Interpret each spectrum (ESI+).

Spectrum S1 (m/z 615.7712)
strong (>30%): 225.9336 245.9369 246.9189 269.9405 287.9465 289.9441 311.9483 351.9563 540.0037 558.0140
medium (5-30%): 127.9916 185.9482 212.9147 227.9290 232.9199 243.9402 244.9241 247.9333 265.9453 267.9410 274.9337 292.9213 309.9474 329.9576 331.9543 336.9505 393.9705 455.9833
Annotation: Likely inorganic or metal-containing ion. Retention time: 1.7 min.

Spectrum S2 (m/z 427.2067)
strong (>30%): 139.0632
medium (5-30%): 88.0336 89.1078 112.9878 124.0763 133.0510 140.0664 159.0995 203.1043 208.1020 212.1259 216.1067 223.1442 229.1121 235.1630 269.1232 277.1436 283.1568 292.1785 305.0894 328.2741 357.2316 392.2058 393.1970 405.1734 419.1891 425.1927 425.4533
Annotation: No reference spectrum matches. No formula scored well. Small ions: 124.0763 C7H10NO+, 89.1078 C4H13N2+. Retention time: 3.6 min.

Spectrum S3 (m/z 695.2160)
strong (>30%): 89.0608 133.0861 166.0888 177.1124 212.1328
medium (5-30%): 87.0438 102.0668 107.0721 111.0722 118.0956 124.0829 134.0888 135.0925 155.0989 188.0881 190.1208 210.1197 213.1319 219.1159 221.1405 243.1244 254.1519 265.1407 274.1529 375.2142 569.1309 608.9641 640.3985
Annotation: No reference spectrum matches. No formula scored well. Small ions: 135.0925 C8H11N2+, 102.0668 C3H8N3O+, 89.0608 C4H9O2+, 87.0438 C4H7O2+. Retention time: 4.3 min.

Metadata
Organism: Homo sapiens
MS platform: impact
Extract: ethanol-water (9:1)
Time: day 6
Clinical group: healthy
Material: feces
Method: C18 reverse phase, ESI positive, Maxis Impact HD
Project: Malawi Legume Study
Keywords: Stool, metabolomics
MassIVE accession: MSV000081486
